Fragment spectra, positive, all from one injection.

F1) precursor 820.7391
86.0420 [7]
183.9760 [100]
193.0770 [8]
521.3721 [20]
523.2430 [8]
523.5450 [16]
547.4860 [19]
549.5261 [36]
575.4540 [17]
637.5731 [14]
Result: Tentative composition C51H98NO6+. Some main peaks are unassigned, so the spectrum may be mixed. It comes off at 2857 s.

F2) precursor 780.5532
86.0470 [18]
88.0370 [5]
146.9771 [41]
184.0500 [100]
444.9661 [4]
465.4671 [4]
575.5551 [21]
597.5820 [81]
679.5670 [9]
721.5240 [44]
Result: Tentative composition C44H79NO8P+. It comes off at 2858 s.

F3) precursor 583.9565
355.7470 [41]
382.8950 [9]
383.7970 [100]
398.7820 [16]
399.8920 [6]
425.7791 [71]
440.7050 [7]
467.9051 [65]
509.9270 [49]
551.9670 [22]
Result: Likely inorganic or metal-containing ion. It comes off at 2858 s.

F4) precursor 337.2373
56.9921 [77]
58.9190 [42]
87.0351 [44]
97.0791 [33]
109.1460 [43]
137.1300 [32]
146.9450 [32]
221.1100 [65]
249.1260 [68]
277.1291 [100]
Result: Tentative composition C20H33O4+. Some main peaks are unassigned, so the spectrum may be mixed. It comes off at 2858 s.

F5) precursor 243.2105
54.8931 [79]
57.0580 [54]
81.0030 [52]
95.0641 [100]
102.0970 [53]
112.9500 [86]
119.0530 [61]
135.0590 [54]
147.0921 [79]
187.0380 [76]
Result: No annotation. It comes off at 2858 s.

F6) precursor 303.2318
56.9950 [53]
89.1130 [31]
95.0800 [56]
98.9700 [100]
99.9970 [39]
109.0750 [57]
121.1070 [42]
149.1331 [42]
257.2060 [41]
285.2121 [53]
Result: Tentative composition C20H31O2+. Some main peaks are unassigned, so the spectrum may be mixed. It comes off at 2858 s.

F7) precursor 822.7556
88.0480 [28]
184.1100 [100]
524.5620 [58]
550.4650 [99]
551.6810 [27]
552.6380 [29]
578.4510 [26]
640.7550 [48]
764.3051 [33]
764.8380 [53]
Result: Tentative composition C51H100NO6+. A better scan would help confirm this. Some main peaks are unassigned, so the spectrum may be mixed. It comes off at 2859 s.

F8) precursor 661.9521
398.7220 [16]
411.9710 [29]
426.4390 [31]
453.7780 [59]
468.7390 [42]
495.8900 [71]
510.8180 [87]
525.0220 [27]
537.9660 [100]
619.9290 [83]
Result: Likely inorganic or metal-containing ion. It comes off at 2859 s.

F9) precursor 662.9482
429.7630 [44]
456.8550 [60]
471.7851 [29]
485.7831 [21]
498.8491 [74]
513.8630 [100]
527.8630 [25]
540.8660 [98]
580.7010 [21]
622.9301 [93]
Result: Likely inorganic or metal-containing ion. It comes off at 2859 s.

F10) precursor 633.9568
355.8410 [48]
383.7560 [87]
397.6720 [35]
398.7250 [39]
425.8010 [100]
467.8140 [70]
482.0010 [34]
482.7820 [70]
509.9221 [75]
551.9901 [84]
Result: Likely inorganic or metal-containing ion. It comes off at 2859 s.

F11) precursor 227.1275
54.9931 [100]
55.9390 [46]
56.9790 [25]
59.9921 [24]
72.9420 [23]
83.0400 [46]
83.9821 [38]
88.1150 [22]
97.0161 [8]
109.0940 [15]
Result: The ion is C12H19O4+. A better scan would help confirm this. Some main peaks are unassigned, so the spectrum may be mixed. It comes off at 2859 s.

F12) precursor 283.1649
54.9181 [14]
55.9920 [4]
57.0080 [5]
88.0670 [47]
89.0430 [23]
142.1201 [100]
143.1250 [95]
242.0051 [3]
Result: Tentative composition C14H23N2O4+. A better scan would help confirm this. Some main peaks are unassigned, so the spectrum may be mixed. It comes off at 2859 s.

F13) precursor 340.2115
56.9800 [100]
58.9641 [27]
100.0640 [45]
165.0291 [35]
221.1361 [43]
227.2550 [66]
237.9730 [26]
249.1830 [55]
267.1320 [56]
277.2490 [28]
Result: Tentative composition C18H30NO5+. A better scan would help confirm this. It comes off at 2859 s.

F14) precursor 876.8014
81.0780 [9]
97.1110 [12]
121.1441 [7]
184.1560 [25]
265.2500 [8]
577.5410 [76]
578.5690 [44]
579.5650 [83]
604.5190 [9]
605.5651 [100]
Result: Tentative composition C55H106NO6+. Some main peaks are unassigned, so the spectrum may be mixed. It comes off at 2859 s.

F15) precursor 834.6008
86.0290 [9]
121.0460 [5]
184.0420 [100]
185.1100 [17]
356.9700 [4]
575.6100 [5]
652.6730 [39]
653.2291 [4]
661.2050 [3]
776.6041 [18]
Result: Tentative composition C48H85NO8P+. It comes off at 2859 s.

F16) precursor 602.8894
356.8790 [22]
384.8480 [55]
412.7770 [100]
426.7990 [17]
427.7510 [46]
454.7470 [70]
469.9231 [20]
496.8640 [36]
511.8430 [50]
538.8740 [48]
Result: Likely inorganic or metal-containing ion. It comes off at 2859 s.

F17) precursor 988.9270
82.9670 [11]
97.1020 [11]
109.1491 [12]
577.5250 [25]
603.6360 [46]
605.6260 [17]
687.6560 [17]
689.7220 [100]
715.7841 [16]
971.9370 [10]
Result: The ion is C63H122NO6+. It comes off at 2860 s.

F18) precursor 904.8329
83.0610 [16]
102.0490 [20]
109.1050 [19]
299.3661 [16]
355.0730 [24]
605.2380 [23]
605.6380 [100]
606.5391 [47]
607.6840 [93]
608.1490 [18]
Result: Tentative composition C57H110NO6+. Some main peaks are unassigned, so the spectrum may be mixed. It comes off at 2860 s.

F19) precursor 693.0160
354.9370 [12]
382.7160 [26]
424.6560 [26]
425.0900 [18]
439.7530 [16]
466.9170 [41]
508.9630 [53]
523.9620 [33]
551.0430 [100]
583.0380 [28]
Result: Likely inorganic or metal-containing ion. It comes off at 2860 s.

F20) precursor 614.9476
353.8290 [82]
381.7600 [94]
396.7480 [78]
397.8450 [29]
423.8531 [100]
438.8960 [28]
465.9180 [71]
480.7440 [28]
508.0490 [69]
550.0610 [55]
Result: Likely inorganic or metal-containing ion. It comes off at 2860 s.

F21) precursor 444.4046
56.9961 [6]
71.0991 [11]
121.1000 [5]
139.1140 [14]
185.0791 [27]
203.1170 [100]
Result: Tentative composition C26H54NO4+. A better scan would help confirm this. It comes off at 2861 s.

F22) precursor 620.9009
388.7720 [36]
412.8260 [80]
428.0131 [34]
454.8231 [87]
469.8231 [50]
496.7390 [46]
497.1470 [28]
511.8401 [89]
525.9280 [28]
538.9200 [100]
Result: Likely inorganic or metal-containing ion. It comes off at 2861 s.

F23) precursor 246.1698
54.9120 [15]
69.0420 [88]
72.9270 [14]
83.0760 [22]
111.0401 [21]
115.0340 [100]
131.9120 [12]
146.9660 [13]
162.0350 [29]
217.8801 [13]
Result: Tentative composition C12H24NO4+. Some main peaks are unassigned, so the spectrum may be mixed. It comes off at 2861 s.

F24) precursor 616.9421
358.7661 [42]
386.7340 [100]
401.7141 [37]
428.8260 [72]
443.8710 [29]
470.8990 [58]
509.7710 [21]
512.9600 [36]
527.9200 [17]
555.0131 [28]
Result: Likely inorganic or metal-containing ion. It comes off at 2862 s.

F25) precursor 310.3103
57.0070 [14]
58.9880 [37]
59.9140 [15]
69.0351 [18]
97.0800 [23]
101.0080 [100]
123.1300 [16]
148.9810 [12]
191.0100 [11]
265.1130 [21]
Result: Tentative composition C20H40NO+. A better scan would help confirm this. Some main peaks are unassigned, so the spectrum may be mixed. It comes off at 2862 s.

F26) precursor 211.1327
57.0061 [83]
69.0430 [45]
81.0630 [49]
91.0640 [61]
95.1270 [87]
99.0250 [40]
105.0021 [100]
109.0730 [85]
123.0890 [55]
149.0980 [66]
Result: Not annotated. It comes off at 2862 s.

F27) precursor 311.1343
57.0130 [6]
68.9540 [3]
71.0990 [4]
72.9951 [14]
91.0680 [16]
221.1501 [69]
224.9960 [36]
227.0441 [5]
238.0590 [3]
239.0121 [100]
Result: Likely siloxane background ion. A better scan would help confirm this. It comes off at 2862 s.

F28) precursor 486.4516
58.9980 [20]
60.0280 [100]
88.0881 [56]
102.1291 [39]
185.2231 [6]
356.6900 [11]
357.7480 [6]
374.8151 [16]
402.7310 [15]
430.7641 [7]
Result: Tentative composition C29H60NO4+. Some main peaks are unassigned, so the spectrum may be mixed. It comes off at 2862 s.

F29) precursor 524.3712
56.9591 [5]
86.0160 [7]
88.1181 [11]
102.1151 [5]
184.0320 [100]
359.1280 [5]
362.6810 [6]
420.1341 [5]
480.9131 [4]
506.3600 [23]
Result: Tentative composition C26H55NO7P+. It comes off at 2863 s.

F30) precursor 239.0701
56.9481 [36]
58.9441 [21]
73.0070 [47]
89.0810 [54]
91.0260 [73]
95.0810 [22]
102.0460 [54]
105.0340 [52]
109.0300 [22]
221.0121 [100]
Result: Tentative composition C15H11O3+. Some main peaks are unassigned, so the spectrum may be mixed. It comes off at 2863 s.

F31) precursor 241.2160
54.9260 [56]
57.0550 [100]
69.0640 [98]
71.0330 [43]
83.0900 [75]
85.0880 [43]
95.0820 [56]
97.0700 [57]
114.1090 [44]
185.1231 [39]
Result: No confident match or formula. It comes off at 2863 s.

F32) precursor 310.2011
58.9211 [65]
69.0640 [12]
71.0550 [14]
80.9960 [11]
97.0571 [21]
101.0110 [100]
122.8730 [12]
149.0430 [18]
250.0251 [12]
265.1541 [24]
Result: Tentative composition C17H28NO4+. Some main peaks are unassigned, so the spectrum may be mixed. It comes off at 2863 s.

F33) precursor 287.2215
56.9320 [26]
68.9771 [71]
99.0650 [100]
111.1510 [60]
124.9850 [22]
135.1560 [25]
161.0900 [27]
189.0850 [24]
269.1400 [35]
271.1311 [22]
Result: Tentative composition C16H31O4+. A better scan would help confirm this. Some main peaks are unassigned, so the spectrum may be mixed. It comes off at 2863 s.

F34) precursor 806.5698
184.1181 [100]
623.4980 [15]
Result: The ion is C46H81NO8P+. A better scan would help confirm this. Some main peaks are unassigned, so the spectrum may be mixed. It comes off at 2864 s.

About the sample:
Species: Homo sapiens
Mass spectrometer: Orbitrap Eclipse
Material: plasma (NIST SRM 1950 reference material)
Method: MS/MS in quadrupole linear ion trap
Study: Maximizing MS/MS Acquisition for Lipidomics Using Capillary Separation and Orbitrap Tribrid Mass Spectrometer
Keywords: lipidomics, nanoLC, tribrid instrument
Repository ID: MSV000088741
